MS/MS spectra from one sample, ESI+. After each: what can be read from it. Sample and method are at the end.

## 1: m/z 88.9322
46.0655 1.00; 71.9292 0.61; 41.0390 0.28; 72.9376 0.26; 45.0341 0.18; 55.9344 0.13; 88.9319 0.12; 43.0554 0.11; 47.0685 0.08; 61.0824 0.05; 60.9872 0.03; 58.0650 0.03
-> Reads as iron adduct ion (FeHO2+).

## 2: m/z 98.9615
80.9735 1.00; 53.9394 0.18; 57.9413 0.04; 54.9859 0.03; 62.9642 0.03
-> Reads as inorganic or metal-containing ion.

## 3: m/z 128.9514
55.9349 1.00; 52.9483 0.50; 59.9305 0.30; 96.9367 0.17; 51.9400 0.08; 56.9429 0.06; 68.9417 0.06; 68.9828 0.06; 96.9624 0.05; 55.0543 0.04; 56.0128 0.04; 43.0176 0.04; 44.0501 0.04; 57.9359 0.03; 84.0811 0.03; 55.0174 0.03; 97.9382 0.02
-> Reads as inorganic or metal-containing ion.

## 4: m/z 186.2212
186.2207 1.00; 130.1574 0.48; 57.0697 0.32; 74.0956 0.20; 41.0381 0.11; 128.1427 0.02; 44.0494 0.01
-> Composition C12H28N+; not identified further. Class: Organonitrogen compounds.
Peak assignments: m/z 41.0381 C3H5+ | m/z 57.0697 C4H9+ | m/z 74.0956 C4H12N+ | m/z 128.1427 C8H18N+ (C4H10 lost) | m/z 186.2207 C12H28N+ (precursor)

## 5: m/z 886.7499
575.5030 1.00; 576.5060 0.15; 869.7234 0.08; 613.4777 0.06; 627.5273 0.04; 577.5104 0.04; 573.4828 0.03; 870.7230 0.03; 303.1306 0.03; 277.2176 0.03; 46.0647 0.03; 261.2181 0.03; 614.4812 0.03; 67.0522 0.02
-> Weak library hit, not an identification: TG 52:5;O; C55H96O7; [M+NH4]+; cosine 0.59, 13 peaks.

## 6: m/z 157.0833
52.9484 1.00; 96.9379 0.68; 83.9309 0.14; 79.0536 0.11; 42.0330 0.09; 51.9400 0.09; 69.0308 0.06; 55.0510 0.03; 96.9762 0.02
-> Reads as inorganic or metal-containing ion.

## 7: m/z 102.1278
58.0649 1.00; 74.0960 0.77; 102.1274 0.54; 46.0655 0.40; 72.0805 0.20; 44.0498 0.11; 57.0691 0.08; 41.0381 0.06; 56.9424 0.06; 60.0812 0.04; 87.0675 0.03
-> Likely Triethylamine, CCN(CC)CC (C6H15N, [M+H]+). Class: Organonitrogen compounds.
Peak assignments: m/z 41.0381 C3H5+ (C3H11N lost) | m/z 44.0498 C2H6N+ (C4H10 lost) | m/z 46.0655 C2H8N+ (C4H8 lost) | m/z 57.0691 C4H9+ (C2H7N lost) | m/z 58.0649 C3H8N+ (C3H8 lost) | m/z 72.0805 C4H10N+ (C2H6 lost) | m/z 74.0960 C4H12N+ (C2H4 lost) | m/z 102.1274 C6H16N+ (precursor)
Chance of each structure for C6H15N [M+H]+: Triethylamine, CCN(CC)CC (80%) | not listed (20%)

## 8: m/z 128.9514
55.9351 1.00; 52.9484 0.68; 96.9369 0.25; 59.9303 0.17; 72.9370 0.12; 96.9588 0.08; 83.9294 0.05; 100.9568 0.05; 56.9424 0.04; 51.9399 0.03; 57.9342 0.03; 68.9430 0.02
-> Reads as inorganic or metal-containing ion.

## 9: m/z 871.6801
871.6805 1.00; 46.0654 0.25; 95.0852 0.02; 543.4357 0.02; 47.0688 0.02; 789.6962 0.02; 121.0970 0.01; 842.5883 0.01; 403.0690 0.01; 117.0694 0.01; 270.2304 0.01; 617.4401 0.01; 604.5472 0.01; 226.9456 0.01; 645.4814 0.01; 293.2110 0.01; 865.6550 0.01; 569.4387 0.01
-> By mass alone: 121.0970 C4H13N2O2+, 95.0852 C7H11+, 46.0654 C2H8N+.

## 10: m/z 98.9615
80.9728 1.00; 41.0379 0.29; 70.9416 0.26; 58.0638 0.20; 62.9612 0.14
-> Reads as inorganic or metal-containing ion.

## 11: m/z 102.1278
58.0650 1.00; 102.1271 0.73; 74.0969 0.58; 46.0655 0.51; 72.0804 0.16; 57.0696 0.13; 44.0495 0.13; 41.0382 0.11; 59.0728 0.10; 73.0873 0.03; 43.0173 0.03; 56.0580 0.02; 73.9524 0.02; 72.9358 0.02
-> Likely Triethylamine, CCN(CC)CC (C6H15N, [M+H]+). Class: Organonitrogen compounds.
Peak assignments: m/z 41.0382 C3H5+ (C3H11N lost) | m/z 44.0495 C2H6N+ (C4H10 lost) | m/z 46.0655 C2H8N+ (C4H8 lost) | m/z 57.0696 C4H9+ (C2H7N lost) | m/z 58.0650 C3H8N+ (C3H8 lost) | m/z 72.0804 C4H10N+ (C2H6 lost) | m/z 74.0969 C4H12N+ (C2H4 lost) | m/z 102.1271 C6H16N+ (precursor)
Chance of each structure for C6H15N [M+H]+: Triethylamine, CCN(CC)CC (80%) | not listed (20%)

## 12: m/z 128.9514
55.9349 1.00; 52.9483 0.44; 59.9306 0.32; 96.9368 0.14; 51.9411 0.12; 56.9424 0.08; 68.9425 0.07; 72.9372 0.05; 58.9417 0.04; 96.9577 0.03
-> Reads as inorganic or metal-containing ion.

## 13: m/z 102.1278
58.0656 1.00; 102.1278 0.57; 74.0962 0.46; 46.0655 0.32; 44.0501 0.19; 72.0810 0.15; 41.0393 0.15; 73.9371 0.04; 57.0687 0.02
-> Likely Triethylamine, CCN(CC)CC (C6H15N, [M+H]+). Class: Organonitrogen compounds.
Peak assignments: m/z 41.0393 C3H5+ (C3H11N lost) | m/z 44.0501 C2H6N+ (C4H10 lost) | m/z 46.0655 C2H8N+ (C4H8 lost) | m/z 58.0656 C3H8N+ (C3H8 lost) | m/z 72.0810 C4H10N+ (C2H6 lost) | m/z 74.0962 C4H12N+ (C2H4 lost) | m/z 102.1278 C6H16N+ (precursor)
Chance of each structure for C6H15N [M+H]+: Triethylamine, CCN(CC)CC (80%) | not listed (20%)

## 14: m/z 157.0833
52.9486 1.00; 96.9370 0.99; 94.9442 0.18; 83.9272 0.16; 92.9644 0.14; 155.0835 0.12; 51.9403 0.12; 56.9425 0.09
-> Reads as inorganic or metal-containing ion.

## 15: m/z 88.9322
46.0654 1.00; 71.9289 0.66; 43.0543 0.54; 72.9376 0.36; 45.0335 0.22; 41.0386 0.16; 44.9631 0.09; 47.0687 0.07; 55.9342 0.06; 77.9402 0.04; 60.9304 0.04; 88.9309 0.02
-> Reads as iron adduct ion (FeHO2+).

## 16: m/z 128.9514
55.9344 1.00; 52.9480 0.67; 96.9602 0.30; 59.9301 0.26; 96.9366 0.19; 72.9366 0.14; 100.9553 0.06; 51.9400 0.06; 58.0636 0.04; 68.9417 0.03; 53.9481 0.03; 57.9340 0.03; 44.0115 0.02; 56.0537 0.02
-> Reads as inorganic or metal-containing ion.

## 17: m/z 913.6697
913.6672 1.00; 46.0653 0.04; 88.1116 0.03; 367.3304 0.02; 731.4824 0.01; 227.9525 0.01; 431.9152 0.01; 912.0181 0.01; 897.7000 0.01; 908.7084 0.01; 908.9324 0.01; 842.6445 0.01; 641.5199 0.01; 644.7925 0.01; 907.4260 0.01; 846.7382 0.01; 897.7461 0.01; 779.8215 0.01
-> By mass alone: 88.1116 C5H14N+, 46.0653 C2H8N+.

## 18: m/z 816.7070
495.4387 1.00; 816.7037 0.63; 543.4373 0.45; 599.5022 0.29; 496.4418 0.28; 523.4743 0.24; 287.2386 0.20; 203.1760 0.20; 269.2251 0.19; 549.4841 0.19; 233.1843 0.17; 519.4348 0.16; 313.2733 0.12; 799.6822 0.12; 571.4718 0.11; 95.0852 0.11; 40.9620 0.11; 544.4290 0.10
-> Best ion formula, uncertain: C51H94NO6+. Class: Glycerolipids.
Peak assignments: m/z 95.0852 C7H11+ | m/z 269.2251 C20H29+ | m/z 313.2733 C19H37O3+ | m/z 495.4387 C31H59O4+ | m/z 523.4743 C36H61NO+• | m/z 543.4373 C35H59O4+ | m/z 549.4841 C35H65O4+ | m/z 571.4718 C37H63O4+ | m/z 599.5022 C39H67O4+ | m/z 799.6822 C51H91O6+ (NH3 lost) | m/z 816.7037 C51H94NO6+ (precursor)

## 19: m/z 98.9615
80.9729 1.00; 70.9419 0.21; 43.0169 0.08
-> Reads as inorganic or metal-containing ion.

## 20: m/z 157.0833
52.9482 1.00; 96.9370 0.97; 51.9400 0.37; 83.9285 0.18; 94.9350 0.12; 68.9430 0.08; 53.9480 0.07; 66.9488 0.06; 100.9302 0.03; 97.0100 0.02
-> Reads as inorganic or metal-containing ion.

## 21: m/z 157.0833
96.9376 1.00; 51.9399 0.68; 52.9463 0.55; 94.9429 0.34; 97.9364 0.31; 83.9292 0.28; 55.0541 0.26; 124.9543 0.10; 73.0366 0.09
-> Reads as inorganic or metal-containing ion.

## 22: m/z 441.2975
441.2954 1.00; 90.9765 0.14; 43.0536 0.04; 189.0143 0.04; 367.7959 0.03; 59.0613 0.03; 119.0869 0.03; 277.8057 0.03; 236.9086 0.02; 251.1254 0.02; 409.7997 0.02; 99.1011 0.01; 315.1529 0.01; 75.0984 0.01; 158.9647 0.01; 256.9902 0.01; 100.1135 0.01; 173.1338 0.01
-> Best ion formula, uncertain: C26H42NaO4+. The call may need more than this one scan.

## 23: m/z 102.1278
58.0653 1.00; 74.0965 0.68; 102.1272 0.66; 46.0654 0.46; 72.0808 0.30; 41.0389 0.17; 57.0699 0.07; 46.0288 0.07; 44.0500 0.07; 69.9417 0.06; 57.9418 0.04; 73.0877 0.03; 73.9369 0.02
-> Likely Triethylamine, CCN(CC)CC (C6H15N, [M+H]+).
Peak assignments: m/z 41.0389 C3H5+ (C3H11N lost) | m/z 44.0500 C2H6N+ (C4H10 lost) | m/z 46.0654 C2H8N+ (C4H8 lost) | m/z 57.0699 C4H9+ (C2H7N lost) | m/z 58.0653 C3H8N+ (C3H8 lost) | m/z 72.0808 C4H10N+ (C2H6 lost) | m/z 74.0965 C4H12N+ (C2H4 lost) | m/z 102.1272 C6H16N+ (precursor)
Chance of each structure for C6H15N [M+H]+: Triethylamine, CCN(CC)CC (80%) | not listed (20%)

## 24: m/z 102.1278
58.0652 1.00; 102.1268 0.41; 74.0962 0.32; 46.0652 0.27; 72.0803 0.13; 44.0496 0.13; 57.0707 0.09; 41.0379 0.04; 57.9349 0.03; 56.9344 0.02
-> Likely Triethylamine, CCN(CC)CC (C6H15N, [M+H]+).
Peak assignments: m/z 44.0496 C2H6N+ (C4H10 lost) | m/z 46.0652 C2H8N+ (C4H8 lost) | m/z 57.0707 C4H9+ (C2H7N lost) | m/z 58.0652 C3H8N+ (C3H8 lost) | m/z 72.0803 C4H10N+ (C2H6 lost) | m/z 74.0962 C4H12N+ (C2H4 lost) | m/z 102.1268 C6H16N+ (precursor)
Chance of each structure for C6H15N [M+H]+: Triethylamine, CCN(CC)CC (80%) | not listed (20%)

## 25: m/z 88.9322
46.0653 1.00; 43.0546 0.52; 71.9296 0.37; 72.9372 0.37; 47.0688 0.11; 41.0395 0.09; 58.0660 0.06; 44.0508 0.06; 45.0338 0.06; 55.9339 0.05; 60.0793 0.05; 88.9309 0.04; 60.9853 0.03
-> Reads as iron adduct ion (FeHO2+).

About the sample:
Organism: Homo sapiens
Acquired on: 6545 Q-TOF LC/MS
Study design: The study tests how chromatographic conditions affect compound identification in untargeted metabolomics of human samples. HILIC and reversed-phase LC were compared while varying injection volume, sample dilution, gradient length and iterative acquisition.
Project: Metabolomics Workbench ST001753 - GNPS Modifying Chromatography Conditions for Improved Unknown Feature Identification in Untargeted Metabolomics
Tags: GNPS
